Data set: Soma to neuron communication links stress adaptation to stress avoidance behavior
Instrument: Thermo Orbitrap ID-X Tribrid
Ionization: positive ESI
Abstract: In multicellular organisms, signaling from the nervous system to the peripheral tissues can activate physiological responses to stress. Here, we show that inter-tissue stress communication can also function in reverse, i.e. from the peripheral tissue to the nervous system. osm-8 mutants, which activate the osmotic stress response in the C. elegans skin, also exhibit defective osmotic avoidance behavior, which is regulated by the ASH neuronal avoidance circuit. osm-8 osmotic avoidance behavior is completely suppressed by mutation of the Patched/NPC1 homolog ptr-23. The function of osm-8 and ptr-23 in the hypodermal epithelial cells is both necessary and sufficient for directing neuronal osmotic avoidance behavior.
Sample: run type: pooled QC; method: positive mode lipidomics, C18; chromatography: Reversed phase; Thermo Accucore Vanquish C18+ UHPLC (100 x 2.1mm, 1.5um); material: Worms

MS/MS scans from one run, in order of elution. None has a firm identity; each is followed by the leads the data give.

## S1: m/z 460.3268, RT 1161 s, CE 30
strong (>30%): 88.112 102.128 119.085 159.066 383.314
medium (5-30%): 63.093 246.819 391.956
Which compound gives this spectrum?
Low-mass fragments fit 119.085 C9H11+, 102.128 C6H16N+, 88.112 C5H14N+. The spectrum may be mixed.

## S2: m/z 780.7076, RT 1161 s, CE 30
strong (>30%): 88.112 118.123
medium (5-30%): 102.072 184.074 275.759 400.393 [C28H50N+] 549.491
What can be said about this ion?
Ion formula probably C48H94NO6+.

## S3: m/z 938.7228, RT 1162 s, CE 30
strong (>30%): 107.085 [C8H11+] 126.012 131.086 [C10H11+] 133.101 [C10H13+] 135.117 [C10H15+] 135.957 173.134 197.819 201.162 359.258 [C23H35O3+] 601.523 619.467
What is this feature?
Ion formula probably C61H96NO6+.

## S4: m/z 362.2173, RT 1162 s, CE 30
strong (>30%): 87.977 88.112 113.059 [C6H9O2+] 211.032
Annotation?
Ion formula probably C17H32NO7+. This scan alone may not settle the call.

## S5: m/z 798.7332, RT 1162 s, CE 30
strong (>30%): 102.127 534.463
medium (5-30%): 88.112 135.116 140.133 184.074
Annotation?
Low-mass fragments fit 135.116 C10H15+, 102.127 C6H16N+, 88.112 C5H14N+.

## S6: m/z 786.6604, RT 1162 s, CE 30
strong (>30%): 88.112 519.443 529.427
medium (5-30%): 89.115 95.085 [C7H11+] 105.070 [C8H9+] 107.086 [C8H11+] 109.101 [C8H13+] 110.959 113.060 [C6H9O2+] 121.101 [C9H13+] 150.100 166.095 184.074 202.942 212.188 491.406 557.458 585.487 [C38H65O4+]
What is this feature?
Ion formula probably C49H88NO6+.

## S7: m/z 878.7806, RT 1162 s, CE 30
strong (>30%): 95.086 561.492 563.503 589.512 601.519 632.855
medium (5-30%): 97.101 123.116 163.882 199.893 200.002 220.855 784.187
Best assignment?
Ion formula probably C54H104NO7+. This scan alone may not settle the call. Much of the strong signal is not assigned to this ion.

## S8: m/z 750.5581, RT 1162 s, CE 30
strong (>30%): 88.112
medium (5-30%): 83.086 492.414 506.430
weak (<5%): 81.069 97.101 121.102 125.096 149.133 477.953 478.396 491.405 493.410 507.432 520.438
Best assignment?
Low-mass fragments fit 88.112 C5H14N+, 83.086 C6H11+.

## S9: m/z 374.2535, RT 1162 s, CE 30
strong (>30%): 74.096 [C4H12N+] 88.112 [C5H14N+]
medium (5-30%): 62.048 87.044 [C4H7O2+] 98.036 102.128 [C6H16N+] 112.073 132.071 331.122
What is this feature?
Ion formula probably C19H36NO6+. The spectrum may be mixed.

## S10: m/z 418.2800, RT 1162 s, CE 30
strong (>30%): 74.097 [C4H12N+] 88.112 [C5H14N+]
medium (5-30%): 59.060 102.128 [C6H16N+]
What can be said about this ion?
Ion formula probably C21H40NO7+. This scan alone may not settle the call. The spectrum may be mixed.

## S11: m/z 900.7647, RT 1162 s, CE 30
strong (>30%): 95.085 [C7H11+] 105.070 [C8H9+] 107.085 [C8H11+] 117.070 [C9H9+] 119.086 [C9H11+] 121.101 [C9H13+] 131.086 [C10H11+] 135.117 [C10H15+] 145.102 [C11H13+] 159.117 [C12H15+] 201.164 [C15H21+] 287.082 297.242 [C18H33O3+] 581.455 587.500 589.517 [C38H69O4+]
What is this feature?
Ion formula probably C56H102NO7+.

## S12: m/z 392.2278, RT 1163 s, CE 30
strong (>30%): 149.023 [C8H5O3+] 150.026
medium (5-30%): 57.070 [C4H9+] 71.085 [C5H11+] 88.112 [C5H14N+] 167.034 [C8H7O4+]
weak (<5%): 72.089 99.044 159.982 168.038 206.960 258.243
What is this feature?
Ion formula probably C18H34NO8+. Another ion of the same compound would help confirm this. The spectrum may be mixed.

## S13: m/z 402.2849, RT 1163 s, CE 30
strong (>30%): 88.112 [C5H14N+] 102.128 [C6H16N+]
medium (5-30%): 59.060 69.048 200.864
Identity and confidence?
Ion formula probably C21H40NO6+. The spectrum may be mixed.

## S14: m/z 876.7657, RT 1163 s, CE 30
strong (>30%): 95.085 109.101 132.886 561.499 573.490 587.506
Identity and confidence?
Ion formula C54H102NO7+; adduct and structure open. This scan alone may not settle the call.

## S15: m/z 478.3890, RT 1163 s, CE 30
strong (>30%): 88.112 [C5H14N+]
weak (<5%): 59.061 236.212 289.718 404.834
Which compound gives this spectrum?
Ion formula probably C29H52NO4+.

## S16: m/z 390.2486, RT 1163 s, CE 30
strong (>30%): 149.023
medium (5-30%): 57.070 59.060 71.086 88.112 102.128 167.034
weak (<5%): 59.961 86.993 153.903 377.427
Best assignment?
Low-mass fragments fit 102.128 C6H16N+, 88.112 C5H14N+, 71.086 C5H11+, 59.060 C2H7N2+, 57.070 C4H9+.

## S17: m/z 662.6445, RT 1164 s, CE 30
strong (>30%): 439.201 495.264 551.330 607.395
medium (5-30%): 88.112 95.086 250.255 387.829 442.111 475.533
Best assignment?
Ion formula C43H84NO3+; adduct and structure open. This scan alone may not settle the call. Much of the strong signal is not assigned to this ion.

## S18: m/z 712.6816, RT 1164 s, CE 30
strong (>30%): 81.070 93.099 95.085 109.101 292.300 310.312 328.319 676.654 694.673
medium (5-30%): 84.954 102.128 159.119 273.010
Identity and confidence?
Ion formula C44H90NO5+; adduct and structure open. The spectrum may be mixed.

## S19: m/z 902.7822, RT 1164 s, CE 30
strong (>30%): 95.085 [C7H11+] 105.070 [C8H9+] 109.101 [C8H13+] 117.070 [C9H9+] 119.085 [C9H11+] 121.101 [C9H13+] 131.086 [C10H11+] 135.117 [C10H15+] 145.101 [C11H13+] 157.101 [C12H13+] 159.117 [C12H15+] 173.132 [C13H17+] 179.143 [C12H19O+] 183.116 [C14H15+] 185.132 [C14H17+] 201.164 [C15H21+] 287.237 [C20H31O+] 297.242 [C18H33O3+] 298.246 368.119 471.674 503.003 571.472 [C37H63O4+] 582.457 583.460 659.564
Which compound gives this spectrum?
Likely formula C56H100O7 ([M+NH4]+, ion C56H104NO7+). This scan alone may not settle the call.
